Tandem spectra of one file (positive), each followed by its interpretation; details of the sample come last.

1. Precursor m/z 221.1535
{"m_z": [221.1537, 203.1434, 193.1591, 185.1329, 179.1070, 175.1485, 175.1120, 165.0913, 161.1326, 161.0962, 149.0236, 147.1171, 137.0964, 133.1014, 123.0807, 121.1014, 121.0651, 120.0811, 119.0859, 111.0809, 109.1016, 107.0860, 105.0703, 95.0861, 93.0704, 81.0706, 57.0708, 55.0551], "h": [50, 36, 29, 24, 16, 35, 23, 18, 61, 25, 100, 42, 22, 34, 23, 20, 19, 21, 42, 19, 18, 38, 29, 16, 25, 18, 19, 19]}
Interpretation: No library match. No formula scored well. Losses from the precursor: H2O to 203.1434, CO to 193.1591, CH2O2 to 175.1485, C2H4O2 to 161.1326. By mass alone: 161.1326 C12H17+, 147.1171 C11H15+, 133.1014 C10H13+, 121.1014 C9H13+, 119.0859 C9H11+, 109.1016 C8H13+, 107.0860 C8H11+, 105.0703 C8H9+, 95.0861 C7H11+, 93.0704 C7H9+, 81.0706 C6H9+, 57.0708 C4H9+, 55.0551 C4H7+. Eluted at 689 s.

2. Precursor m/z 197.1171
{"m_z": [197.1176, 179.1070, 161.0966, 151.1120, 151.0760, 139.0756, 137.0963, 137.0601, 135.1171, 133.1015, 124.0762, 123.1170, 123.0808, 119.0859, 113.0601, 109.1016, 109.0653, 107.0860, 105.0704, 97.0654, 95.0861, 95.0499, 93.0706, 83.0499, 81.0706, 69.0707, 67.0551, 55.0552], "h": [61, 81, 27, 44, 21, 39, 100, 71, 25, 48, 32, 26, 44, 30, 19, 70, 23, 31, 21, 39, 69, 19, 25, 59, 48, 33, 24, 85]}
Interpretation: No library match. No formula scored well. Losses from the precursor: H2O to 179.1070, CH2O2 to 151.1120, C2H4O2 to 137.0963, CH2O2 + H2O to 133.1015. By mass alone: 135.1171 C10H15+, 133.1015 C10H13+, 123.1170 C9H15+, 119.0859 C9H11+, 109.1016 C8H13+, 109.0653 C7H9O+, 107.0860 C8H11+, 105.0704 C8H9+, 97.0654 C6H9O+, 95.0861 C7H11+, 95.0499 C6H7O+, 93.0706 C7H9+, 83.0499 C5H7O+, 81.0706 C6H9+, 69.0707 C5H9+, 67.0551 C5H7+, 55.0552 C4H7+. Eluted at 691 s.

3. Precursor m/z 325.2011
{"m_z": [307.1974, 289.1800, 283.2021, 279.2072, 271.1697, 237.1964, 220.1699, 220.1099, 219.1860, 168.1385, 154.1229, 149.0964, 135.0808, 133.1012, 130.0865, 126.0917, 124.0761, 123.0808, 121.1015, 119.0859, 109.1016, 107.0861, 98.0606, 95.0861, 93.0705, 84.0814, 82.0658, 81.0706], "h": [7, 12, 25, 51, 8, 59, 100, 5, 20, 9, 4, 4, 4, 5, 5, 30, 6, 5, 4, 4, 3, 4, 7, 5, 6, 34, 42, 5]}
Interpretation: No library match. No formula scored well. Losses from the precursor: 2 H2O to 289.1800. By mass alone: 133.1012 C10H13+, 98.0606 C5H8NO+, 95.0861 C7H11+, 93.0705 C7H9+, 84.0814 C5H10N+, 82.0658 C5H8N+. Commonly read as 84.0814 (lysine or pipecolate immonium), though other structures fit. Eluted at 697 s.

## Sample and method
Sample origin: Mus musculus
MS platform: Q-Exactive
Study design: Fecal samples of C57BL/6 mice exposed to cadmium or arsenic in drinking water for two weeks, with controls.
Sample: medium: drinking water; strain: C57BL/6; material: feces; method: nanoLC Q-Exactive positive DDA; time: 2 weeks exposure
Study: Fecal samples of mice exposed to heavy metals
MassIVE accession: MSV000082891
